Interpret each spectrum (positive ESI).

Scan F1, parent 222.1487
120.082 Th, 11
121.089 Th, 70 C8H11N+•
176.143 Th, 100 C12H18N+ (loss of CH2O2)
What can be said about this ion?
Ion formula probably C13H20NO2+. The call may need more than this one scan. Confidence 0.83. Elutes at 28.1 min.

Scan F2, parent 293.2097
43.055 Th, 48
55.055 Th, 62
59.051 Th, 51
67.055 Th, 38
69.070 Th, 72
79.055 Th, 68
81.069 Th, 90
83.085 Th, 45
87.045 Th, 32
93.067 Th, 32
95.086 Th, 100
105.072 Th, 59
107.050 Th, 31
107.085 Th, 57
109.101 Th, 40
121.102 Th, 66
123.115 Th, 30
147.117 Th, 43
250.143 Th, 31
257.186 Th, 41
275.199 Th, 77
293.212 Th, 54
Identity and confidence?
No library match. No formula scored well. Neutral losses: H2O to 275.199. Fragments with one fitting formula: 147.117 C11H15+, 109.101 C8H13+, 107.085 C8H11+, 95.086 C7H11+, 83.085 C6H11+, 69.070 C5H9+, 67.055 C5H7+, 55.055 C4H7+, 43.055 C3H7+. Elutes at 28.2 min.

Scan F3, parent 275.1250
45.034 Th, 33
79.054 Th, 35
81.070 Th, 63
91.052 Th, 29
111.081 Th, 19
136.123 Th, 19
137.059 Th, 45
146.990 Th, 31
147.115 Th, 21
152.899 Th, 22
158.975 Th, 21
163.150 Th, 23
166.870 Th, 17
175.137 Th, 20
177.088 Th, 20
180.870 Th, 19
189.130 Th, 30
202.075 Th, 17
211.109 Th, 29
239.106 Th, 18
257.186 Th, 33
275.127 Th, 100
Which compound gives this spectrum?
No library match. No formula scored well. Neutral losses: CH2O2 + H2O to 211.109. Fragments with one fitting formula: 111.081 C7H11O+, 81.070 C6H9+, 79.054 C6H7+, 45.034 C2H5O+. Elutes at 28.4 min.

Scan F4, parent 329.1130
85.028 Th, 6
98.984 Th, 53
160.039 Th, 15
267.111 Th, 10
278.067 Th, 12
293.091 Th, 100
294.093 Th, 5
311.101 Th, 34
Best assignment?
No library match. No formula scored well. Neutral losses: H2O to 311.101, 2 H2O to 293.091. Fragments with one fitting formula: 85.028 C4H5O2+. Elutes at 28.4 min.

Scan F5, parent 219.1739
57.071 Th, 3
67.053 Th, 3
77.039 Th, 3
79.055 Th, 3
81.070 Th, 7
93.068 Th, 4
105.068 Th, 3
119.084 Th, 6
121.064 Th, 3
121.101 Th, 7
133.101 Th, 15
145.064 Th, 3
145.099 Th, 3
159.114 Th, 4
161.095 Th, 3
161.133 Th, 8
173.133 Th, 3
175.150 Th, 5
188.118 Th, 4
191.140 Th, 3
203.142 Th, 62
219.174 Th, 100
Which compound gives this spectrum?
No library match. Tentative formulas, best first: C15H23O+, score 0.66. Assuming C15H23O+: fragment formulas: 203.142 C14H19O+, 173.133 C13H17+, 161.095 C11H13O+, 133.101 C10H13+, 121.101 C9H13+, 121.064 C8H9O+, 119.084 C9H11+, 81.070 C6H9+, 77.039 C6H5+, 57.071 C4H9+. Elutes at 28.5 min.

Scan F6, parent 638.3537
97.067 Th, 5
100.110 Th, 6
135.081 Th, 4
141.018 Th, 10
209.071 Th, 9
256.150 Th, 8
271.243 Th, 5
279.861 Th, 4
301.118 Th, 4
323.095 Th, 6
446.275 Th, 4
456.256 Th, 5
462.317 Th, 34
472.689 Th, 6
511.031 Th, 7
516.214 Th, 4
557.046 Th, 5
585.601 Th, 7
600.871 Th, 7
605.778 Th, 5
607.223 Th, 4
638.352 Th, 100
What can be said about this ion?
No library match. No formula scored well. Fragments with one fitting formula: 135.081 C9H11O+. Elutes at 28.5 min.

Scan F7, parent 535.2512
145.101 Th, 6 C11H13+
193.920 Th, 6
319.054 Th, 6
359.218 Th, 100 C20H32NaO4+ (loss of C6H8O6)
360.222 Th, 9
535.251 Th, 49 C26H40NaO10+ precursor
Best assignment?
Ion formula probably C26H40NaO10+. Confidence 0.87. Elutes at 28.5 min.

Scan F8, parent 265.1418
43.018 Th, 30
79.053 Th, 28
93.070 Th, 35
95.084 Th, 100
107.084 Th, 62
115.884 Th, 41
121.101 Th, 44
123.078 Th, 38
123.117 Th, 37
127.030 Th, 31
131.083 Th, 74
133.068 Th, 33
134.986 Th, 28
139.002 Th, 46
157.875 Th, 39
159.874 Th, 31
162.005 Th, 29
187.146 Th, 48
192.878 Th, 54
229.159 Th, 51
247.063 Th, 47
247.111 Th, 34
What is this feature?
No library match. No formula scored well. Fragments with one fitting formula: 123.117 C9H15+, 121.101 C9H13+, 93.070 C7H9+, 43.018 C2H3O+. Elutes at 28.6 min.

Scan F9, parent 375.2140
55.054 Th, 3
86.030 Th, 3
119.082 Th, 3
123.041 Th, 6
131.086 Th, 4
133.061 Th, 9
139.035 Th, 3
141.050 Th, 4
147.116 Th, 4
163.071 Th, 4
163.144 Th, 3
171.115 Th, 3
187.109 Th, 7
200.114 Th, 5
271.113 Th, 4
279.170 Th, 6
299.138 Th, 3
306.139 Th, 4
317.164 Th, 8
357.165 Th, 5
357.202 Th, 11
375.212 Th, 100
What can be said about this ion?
C20H32NaO5+; most likely C20H32O5 as [M+Na]+. No structure assigned. Elutes at 28.7 min.

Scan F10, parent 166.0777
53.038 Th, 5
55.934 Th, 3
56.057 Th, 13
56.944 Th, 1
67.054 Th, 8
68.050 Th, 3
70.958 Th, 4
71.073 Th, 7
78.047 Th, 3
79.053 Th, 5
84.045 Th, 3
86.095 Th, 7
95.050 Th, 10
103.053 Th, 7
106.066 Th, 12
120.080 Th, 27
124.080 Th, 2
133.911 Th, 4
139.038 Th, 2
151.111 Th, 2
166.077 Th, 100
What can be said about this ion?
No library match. No formula scored well. Elutes at 28.7 min.

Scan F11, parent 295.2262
43.055 Th, 100 C3H7+
55.018 Th, 66 C3H3O+
55.054 Th, 63 C4H7+
57.071 Th, 52 C4H9+
67.054 Th, 59 C5H7+
71.085 Th, 59 C5H11+
81.070 Th, 44 C6H9+
83.085 Th, 80 C6H11+
93.070 Th, 98 C7H9+
95.084 Th, 46 C7H11+
97.067 Th, 35
99.081 Th, 65 C6H11O+ (loss of C12H20O2)
107.085 Th, 89 C8H11+ (loss of C10H20O3)
123.079 Th, 52
125.096 Th, 71 C8H13O+ (loss of C10H18O2)
135.116 Th, 34 C10H15+ (loss of C8H16O3)
147.116 Th, 40 C11H15+ (loss of C7H16O3)
149.058 Th, 46
151.113 Th, 81
161.131 Th, 36
177.127 Th, 37 C12H17O+ (loss of C6H14O2)
277.216 Th, 35 C18H29O2+ (loss of H2O)
What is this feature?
Likely the lipid FA 18:3;O (C18H30O3, [M+H]+). Confidence 0.83. Elutes at 28.7 min.

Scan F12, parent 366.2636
60.081 Th, 32 C3H10N+
67.054 Th, 6 C5H7+
69.070 Th, 6 C5H9+
81.069 Th, 17 C6H9+
83.085 Th, 5 C6H11+
85.028 Th, 100 C4H5O2+
93.069 Th, 8 C7H9+
107.085 Th, 7 C8H11+
121.100 Th, 10
144.100 Th, 7
157.048 Th, 5 C7H9O4+
163.147 Th, 16 C12H19+
366.263 Th, 72 C21H36NO4+ precursor
Identity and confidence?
The ion is C21H36NO4+. Confidence 1.00. Elutes at 28.9 min.

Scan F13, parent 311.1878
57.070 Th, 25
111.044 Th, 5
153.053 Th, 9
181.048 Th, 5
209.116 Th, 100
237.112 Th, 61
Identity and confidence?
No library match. No formula scored well. Fragments with one fitting formula: 111.044 C6H7O2+, 57.070 C4H9+. Elutes at 28.9 min.

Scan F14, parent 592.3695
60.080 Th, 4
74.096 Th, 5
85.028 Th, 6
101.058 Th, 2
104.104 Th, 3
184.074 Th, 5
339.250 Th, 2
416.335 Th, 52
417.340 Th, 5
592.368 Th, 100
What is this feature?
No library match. No formula scored well. Neutral losses: C6H8O6 to 416.335. Fragments with one fitting formula: 85.028 C4H5O2+, 74.096 C4H12N+, 60.080 C3H10N+. Elutes at 29.0 min.

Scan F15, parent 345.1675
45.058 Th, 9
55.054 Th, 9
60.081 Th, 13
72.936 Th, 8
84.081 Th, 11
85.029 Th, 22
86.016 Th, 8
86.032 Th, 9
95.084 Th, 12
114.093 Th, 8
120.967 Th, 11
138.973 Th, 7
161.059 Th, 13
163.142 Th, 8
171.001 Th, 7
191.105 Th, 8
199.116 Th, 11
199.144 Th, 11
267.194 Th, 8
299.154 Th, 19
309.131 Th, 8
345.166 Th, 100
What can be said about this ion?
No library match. No formula scored well. Fragments with one fitting formula: 85.029 C4H5O2+, 84.081 C5H10N+, 60.081 C3H10N+, 55.054 C4H7+. Commonly read as 85.029 (the acylcarnitine marker), 84.081 (lysine or pipecolate immonium), though other structures fit. Elutes at 29.0 min.

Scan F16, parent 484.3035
86.096 Th, 5 C5H12N+
104.107 Th, 95 C5H14NO+
184.072 Th, 95 C5H15NO4P+
466.291 Th, 17 C22H45NO7P+ (loss of H2O)
484.302 Th, 100 C22H47NO8P+ precursor
Identity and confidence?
Tentatively the lipid LPC 14:0;O (C22H46NO8P, [M+H]+). Confidence 0.94. Elutes at 29.0 min.

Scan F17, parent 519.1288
483.106 Th, 7 C28H19O8+ (loss of 2 H2O)
501.117 Th, 88 C28H21O9+ (loss of H2O)
502.120 Th, 12
519.127 Th, 100 C28H23O10+ precursor
Which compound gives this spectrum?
C28H23O10+; most likely C28H22O10 as [M+H]+. No structure assigned. Confidence 0.87. Elutes at 29.0 min.
Possible structures for C28H22O10 [M+H]+ (probability): 16% Aschernaphthopyrone a, CC1Cc2cc3c(-c4c(O)cc(O)c5c(O)c6c(cc45)CC(C)OC6=O)c(O)cc(O)c3c(O)c2C(=O)O1 | 13% Aschernaphthopyrone b, CC1Cc2cc3cc(O)c(-c4c(O)cc5cc6c(c(O)c5c4O)C(=O)OC(C)C6)c(O)c3c(O)c2C(=O)O1 | 71% other

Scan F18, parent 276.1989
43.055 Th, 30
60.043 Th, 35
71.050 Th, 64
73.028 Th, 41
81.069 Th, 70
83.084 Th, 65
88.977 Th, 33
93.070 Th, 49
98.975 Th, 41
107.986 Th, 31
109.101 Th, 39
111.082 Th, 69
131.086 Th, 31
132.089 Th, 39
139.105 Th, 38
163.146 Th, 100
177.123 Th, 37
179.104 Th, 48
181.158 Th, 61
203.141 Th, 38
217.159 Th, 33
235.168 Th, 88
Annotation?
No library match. No formula scored well. Fragments with one fitting formula: 73.028 C3H5O2+, 43.055 C3H7+. Elutes at 29.1 min.

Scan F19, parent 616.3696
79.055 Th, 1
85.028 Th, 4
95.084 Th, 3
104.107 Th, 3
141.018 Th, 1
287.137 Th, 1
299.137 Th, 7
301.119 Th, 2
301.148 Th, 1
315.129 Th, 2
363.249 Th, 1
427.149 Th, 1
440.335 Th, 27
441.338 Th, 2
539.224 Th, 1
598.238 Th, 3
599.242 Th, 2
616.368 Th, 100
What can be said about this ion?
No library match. No formula scored well. Neutral losses: C6H8O6 to 440.335. Fragments with one fitting formula: 104.107 C5H14NO+, 85.028 C4H5O2+. Elutes at 29.2 min.

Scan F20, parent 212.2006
41.039 Th, 2 C3H5+ (loss of C10H21NO)
43.053 Th, 1 C3H7+ (loss of C10H19NO)
44.013 Th, 6 CH2NO+ (loss of C12H24)
46.066 Th, 5 C2H8N+ (loss of C11H18O)
55.054 Th, 5 C4H7+ (loss of C9H19NO)
57.070 Th, 2 C4H9+ (loss of C9H17NO)
69.070 Th, 12 C5H9+ (loss of C8H17NO)
72.045 Th, 10 C3H6NO+ (loss of C10H20)
79.054 Th, 1 C6H7+ (loss of C7H19NO)
81.069 Th, 2 C6H9+ (loss of C7H17NO)
83.085 Th, 22 C6H11+ (loss of C7H15NO)
95.084 Th, 1 C7H11+ (loss of C6H15NO)
97.101 Th, 5 C7H13+ (loss of C6H13NO)
100.075 Th, 1 C5H10NO+ (loss of C8H16)
133.047 Th, 1
159.995 Th, 1
170.153 Th, 16 C10H20NO+ (loss of C3H6)
194.190 Th, 1 C13H24N+ (loss of H2O)
196.171 Th, 1
212.200 Th, 100 C13H26NO+ precursor
Annotation?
[M+H]+ of C13H25NO, probably N-Ethyl-4-menthane-3-carboxamide, CCNC(=O)C1CC(C)CCC1C(C)C. Confidence 0.80. Elutes at 29.2 min.
Possible structures for C13H25NO [M+H]+ (probability): 80% N-Ethyl-4-menthane-3-carboxamide, CCNC(=O)C1CC(C)CCC1C(C)C | 20% other

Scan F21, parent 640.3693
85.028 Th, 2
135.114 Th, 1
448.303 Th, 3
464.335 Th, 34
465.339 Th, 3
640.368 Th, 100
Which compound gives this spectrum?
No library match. Tentative formulas, best first: C33H54NO11+, score 0.64. Assuming C33H54NO11+: assigned ions: 464.335 C27H46NO5+, 85.028 C4H5O2+. Neutral losses: C6H8O6 to 464.335. Elutes at 29.2 min.

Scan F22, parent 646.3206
205.094 Th, 6
217.029 Th, 3
315.097 Th, 3
319.134 Th, 4 C21H19O3+
399.288 Th, 4 C26H39O3+
452.276 Th, 12 C26H39NNaO4+ (loss of C6H10O7)
470.287 Th, 67 C26H41NNaO5+ (loss of C6H8O6)
471.290 Th, 9
492.873 Th, 3
629.235 Th, 4
646.318 Th, 100 C32H49NNaO11+ precursor
What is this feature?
C32H49NNaO11+; most likely C32H49NO11 as [M+Na]+. No structure assigned. Likely class: Steroids and steroid derivatives. This ion alone may not settle the call. Confidence 0.84. Elutes at 29.3 min.

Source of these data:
Organism or sample type: Homo sapiens
Instrument: 6545 Q-TOF LC/MS
Project: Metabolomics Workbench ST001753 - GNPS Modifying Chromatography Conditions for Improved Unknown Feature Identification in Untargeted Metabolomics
